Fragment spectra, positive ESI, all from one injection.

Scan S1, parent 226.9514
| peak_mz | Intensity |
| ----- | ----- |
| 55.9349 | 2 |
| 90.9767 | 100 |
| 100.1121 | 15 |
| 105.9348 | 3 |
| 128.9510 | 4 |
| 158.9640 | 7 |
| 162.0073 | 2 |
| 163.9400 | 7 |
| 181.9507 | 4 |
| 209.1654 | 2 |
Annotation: Reads as inorganic or metal-containing ion. Retention 168 s.

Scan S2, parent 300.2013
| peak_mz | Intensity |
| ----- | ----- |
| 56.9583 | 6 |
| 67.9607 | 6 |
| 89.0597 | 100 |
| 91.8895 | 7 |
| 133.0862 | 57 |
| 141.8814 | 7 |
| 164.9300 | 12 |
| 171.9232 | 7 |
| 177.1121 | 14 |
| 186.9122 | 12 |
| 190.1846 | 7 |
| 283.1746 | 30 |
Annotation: Likely Hexaethylene glycol, OCCOCCOCCOCCOCCOCCO (C12H26O7, [M+NH4]+). Likely class: Organooxygen compounds. Retention 169 s.
Peak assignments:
  89.0597 C4H9O2+ (piece *CCOCCO)
  133.0862 C6H13O3+ (piece *CCOCCOCCO)
  283.1746 C12H27O7+ (NH3 lost)
Candidates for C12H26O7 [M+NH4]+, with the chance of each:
  Hexaethylene glycol, OCCOCCOCCOCCOCCOCCO 79%
  none of these 21%

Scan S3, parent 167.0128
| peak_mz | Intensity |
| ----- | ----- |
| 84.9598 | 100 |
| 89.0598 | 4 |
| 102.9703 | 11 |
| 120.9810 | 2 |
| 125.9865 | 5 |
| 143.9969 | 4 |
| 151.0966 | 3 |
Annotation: Reads as inorganic or metal-containing ion. Retention 171 s.

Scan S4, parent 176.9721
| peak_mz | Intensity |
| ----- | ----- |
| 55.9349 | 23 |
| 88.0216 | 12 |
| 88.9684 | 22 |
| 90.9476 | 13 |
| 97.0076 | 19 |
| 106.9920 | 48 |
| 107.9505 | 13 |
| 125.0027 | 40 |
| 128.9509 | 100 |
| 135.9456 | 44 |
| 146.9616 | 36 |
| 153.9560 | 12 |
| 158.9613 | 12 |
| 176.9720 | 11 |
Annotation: Reads as inorganic or metal-containing ion. Retention 174 s.

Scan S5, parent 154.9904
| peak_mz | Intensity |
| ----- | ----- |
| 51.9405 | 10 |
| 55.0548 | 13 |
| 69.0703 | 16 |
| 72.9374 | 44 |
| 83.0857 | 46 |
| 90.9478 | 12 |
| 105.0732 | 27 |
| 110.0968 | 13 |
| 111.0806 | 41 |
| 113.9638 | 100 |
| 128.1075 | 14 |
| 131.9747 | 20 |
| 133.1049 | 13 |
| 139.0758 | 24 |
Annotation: Likely iron adduct ion: FeC4H7N2O+. A better scan would help confirm this. Retention 177 s.

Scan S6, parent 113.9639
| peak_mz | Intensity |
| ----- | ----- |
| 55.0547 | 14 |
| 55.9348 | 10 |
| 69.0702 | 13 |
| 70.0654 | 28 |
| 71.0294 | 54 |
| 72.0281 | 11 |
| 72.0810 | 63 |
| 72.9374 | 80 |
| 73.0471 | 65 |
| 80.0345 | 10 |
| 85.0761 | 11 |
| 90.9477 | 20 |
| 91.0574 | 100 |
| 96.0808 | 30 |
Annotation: Likely iron adduct ion: FeC2H4NO+. A better scan would help confirm this. Retention 178 s.

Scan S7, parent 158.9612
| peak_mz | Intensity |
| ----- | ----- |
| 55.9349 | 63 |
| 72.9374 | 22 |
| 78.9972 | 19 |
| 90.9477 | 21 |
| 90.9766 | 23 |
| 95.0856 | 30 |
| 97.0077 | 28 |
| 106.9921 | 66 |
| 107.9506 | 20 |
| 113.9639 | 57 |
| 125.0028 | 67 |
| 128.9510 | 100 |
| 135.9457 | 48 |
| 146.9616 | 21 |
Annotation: Reads as inorganic or metal-containing ion. Retention 182 s.

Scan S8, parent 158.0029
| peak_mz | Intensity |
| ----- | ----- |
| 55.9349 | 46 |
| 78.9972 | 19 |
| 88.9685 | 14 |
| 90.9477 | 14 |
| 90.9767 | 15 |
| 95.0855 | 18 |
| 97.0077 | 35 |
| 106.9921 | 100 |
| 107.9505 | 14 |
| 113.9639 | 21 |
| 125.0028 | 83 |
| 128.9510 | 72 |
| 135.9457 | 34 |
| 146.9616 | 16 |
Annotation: Unassigned. Retention 183 s.

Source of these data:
Instrument: Q Exactive
Study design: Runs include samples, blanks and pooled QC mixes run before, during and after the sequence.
Dataset: Laboratory UC Berkeley Metabolomics
Accession: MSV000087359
